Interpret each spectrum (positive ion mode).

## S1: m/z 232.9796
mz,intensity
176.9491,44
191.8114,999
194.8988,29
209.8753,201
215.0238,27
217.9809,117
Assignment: Likely inorganic or metal-containing ion. Confidence 0.80. Eluted at 659 s. Energy setting: 35.

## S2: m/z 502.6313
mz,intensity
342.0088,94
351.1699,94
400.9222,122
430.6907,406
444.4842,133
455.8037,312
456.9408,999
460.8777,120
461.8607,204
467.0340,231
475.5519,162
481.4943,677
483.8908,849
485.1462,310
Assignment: Likely inorganic or metal-containing ion. Confidence 0.65. Eluted at 665 s. Energy setting: 35.

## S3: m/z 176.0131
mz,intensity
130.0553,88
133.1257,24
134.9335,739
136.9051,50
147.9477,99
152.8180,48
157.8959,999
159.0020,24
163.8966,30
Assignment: Likely inorganic or metal-containing ion. Confidence 0.65. The spectrum may be mixed. Eluted at 668 s. Energy setting: 35.

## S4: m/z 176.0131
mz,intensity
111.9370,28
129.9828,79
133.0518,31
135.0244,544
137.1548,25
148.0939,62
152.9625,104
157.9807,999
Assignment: Likely inorganic or metal-containing ion. Confidence 0.80. The spectrum may be mixed. Eluted at 670 s. Energy setting: 35.

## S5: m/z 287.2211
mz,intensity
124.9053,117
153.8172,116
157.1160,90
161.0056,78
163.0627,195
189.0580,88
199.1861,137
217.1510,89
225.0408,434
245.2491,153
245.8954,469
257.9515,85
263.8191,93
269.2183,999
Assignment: Tentative composition C16H31O4+. A better scan would help confirm this. Much of the strong signal is not assigned to this ion. Eluted at 671 s. Energy setting: 35.

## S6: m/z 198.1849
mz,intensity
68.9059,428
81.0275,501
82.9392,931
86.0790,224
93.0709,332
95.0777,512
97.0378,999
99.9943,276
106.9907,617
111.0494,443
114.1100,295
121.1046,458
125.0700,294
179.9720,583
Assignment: Tentative composition C12H24NO+. Much of the strong signal is not assigned to this ion. Eluted at 672 s. Energy setting: 35.

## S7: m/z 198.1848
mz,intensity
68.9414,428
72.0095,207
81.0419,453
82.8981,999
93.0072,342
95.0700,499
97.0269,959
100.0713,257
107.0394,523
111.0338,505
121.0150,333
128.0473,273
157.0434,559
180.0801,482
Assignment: Tentative composition C12H24NO+. A better scan would help confirm this. Much of the strong signal is not assigned to this ion. The spectrum may be mixed. Eluted at 674 s. Energy setting: 35.

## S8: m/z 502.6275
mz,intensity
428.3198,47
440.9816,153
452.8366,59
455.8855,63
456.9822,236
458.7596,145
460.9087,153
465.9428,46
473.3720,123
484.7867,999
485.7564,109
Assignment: Likely inorganic or metal-containing ion. Confidence 0.65. The spectrum may be mixed. Eluted at 682 s. Energy setting: 35.

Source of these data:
MS platform: LTQ-FT (Thermo Fisher Scientific)
This injection: blank or medium control
Project: LC-MS analysis of parsley
Repository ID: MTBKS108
